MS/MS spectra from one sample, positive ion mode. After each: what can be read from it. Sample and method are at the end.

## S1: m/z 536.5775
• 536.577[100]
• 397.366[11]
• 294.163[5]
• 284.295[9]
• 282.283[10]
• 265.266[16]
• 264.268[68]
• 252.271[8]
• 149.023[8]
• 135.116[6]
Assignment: Best ion formula, uncertain: C36H74NO+. This scan alone may not settle the call. Confidence 0.76. RT 9.1 min.
Peak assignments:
m/z 536.577 precursor
m/z 284.295 C18H38NO+
m/z 264.268 C18H34N+

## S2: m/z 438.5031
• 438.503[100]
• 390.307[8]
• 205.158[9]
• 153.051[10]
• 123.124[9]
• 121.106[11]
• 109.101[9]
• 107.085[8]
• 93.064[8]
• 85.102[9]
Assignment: Best ion formula, uncertain: C30H64N+. This scan alone may not settle the call. RT 9.2 min.

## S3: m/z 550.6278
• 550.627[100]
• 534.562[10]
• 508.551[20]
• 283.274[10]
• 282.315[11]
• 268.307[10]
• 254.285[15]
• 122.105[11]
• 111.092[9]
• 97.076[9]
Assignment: Best ion formula, uncertain: C38H80N+. RT 10.2 min.

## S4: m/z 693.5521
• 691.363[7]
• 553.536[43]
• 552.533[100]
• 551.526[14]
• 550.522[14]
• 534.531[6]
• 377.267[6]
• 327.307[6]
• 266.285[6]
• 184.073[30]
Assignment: Best ion formula, uncertain: C37H78N2O7P+. Confidence 0.60. RT 8.1 min.
Peak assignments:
m/z 552.533 C35H70NO3+
m/z 377.267 C23H37O4+
m/z 266.285 C18H36N+
m/z 184.073 C5H15NO4P+

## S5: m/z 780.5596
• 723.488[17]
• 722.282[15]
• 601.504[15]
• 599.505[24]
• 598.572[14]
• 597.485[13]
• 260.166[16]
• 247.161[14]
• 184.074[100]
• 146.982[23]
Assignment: Tentatively the lipid PC 36:5 (C44H78NO8P, [M+H]+). This scan alone may not settle the call. Confidence 0.63. RT 12.2 min.
Peak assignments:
m/z 184.074 C5H15NO4P+

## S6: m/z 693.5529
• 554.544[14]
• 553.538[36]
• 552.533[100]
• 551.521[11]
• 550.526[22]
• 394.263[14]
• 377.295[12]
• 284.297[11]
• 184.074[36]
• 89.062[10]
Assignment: Best ion formula, uncertain: C37H78N2O7P+. Confidence 0.57. RT 7.7 min.
Peak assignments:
m/z 552.533 C35H70NO3+
m/z 184.074 C5H15NO4P+

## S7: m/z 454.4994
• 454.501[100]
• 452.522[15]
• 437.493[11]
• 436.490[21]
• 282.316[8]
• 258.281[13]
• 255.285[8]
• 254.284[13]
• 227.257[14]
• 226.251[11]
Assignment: Best ion formula, uncertain: C30H64NO+. This scan alone may not settle the call. RT 13.0 min.

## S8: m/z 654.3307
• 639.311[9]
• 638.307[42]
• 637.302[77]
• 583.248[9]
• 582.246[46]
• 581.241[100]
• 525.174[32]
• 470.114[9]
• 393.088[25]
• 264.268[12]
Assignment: Best ion formula, uncertain: C33H54NO8P2+. The call may need more than this one scan. Confidence 0.61. RT 8.8 min.
Peak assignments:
m/z 637.302 C33H51O8P2+
m/z 581.241 C29H43O8P2+
m/z 470.114 C20H26NO8P2+
m/z 264.268 C18H34N+

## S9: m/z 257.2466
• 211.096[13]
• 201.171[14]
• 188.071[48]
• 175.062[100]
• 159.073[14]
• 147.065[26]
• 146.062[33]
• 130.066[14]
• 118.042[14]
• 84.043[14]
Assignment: Best ion formula, uncertain: C16H33O2+. This scan alone may not settle the call. Some main peaks are unassigned, so the spectrum may be mixed. RT 8.9 min.

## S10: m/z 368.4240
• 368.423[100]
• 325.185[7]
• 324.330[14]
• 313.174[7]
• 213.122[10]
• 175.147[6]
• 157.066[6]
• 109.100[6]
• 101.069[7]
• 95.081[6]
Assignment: Best ion formula, uncertain: C25H54N+. This scan alone may not settle the call. RT 12.6 min.

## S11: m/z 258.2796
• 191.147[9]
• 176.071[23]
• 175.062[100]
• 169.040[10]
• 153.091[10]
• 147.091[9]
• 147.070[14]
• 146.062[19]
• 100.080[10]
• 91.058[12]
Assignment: Best ion formula, uncertain: C16H36NO+. Some main peaks are unassigned, so the spectrum may be mixed. RT 12.8 min.

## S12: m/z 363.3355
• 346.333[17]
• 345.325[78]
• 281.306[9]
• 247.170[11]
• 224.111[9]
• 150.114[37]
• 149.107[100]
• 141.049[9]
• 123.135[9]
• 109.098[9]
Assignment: Mass differences fit H2O to 345.325. Fragments with one fitting formula: 149.107 C9H13N2+. No confident formula. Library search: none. RT 7.6 min.

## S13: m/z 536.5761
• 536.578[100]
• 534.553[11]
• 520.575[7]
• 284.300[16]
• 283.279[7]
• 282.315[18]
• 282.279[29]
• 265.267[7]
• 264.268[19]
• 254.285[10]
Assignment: Best ion formula, uncertain: C36H74NO+. RT 11.1 min.

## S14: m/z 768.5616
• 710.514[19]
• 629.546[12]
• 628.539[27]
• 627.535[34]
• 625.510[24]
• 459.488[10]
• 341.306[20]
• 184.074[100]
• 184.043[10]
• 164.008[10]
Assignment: No confident formula. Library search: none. RT 12.1 min.

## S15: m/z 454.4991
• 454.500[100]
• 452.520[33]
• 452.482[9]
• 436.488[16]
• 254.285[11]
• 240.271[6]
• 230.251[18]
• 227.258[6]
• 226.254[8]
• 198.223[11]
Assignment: The ion is C30H64NO+. This scan alone may not settle the call. RT 11.5 min.

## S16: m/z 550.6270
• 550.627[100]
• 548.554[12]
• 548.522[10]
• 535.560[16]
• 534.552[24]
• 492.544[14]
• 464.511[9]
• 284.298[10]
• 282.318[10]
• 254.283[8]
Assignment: Best ion formula, uncertain: C38H80N+. RT 11.3 min.

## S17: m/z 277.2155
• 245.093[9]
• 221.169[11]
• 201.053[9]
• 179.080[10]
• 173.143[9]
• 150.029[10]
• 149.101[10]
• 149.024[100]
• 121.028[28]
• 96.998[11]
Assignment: Best ion formula, uncertain: C18H29O2+. This scan alone may not settle the call. Some main peaks are unassigned, so the spectrum may be mixed. RT 7.0 min.

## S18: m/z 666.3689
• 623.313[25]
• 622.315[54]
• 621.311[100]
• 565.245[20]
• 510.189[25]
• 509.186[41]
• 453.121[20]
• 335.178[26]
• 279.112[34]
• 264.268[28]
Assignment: Mass differences fit C2H7N to 621.311. No confident formula. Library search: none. RT 9.8 min.

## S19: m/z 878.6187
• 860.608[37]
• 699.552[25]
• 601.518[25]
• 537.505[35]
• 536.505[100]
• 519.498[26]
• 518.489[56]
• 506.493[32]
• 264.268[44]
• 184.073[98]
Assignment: Mass differences fit H2O to 860.608. No confident formula. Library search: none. RT 10.3 min.

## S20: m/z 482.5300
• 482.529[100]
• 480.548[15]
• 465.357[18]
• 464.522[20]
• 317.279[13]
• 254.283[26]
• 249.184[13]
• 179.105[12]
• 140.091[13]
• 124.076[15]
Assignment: The ion is C32H68NO+. This scan alone may not settle the call. RT 8.6 min.

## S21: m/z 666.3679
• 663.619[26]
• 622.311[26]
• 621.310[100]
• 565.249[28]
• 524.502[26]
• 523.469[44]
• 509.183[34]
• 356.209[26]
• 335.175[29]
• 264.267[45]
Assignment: Mass differences fit C2H7N to 621.310. No confident formula. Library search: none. RT 9.8 min.

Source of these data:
Source given for the study: Pseudomonas aeruginosa group
Mass spectrometer: maXis
Health: cystic fibrosis
Setting: pH 8
Material: sputum culture in artificial CF medium
Study: WinCF pH Experiments
Keywords: cystic fibrosis
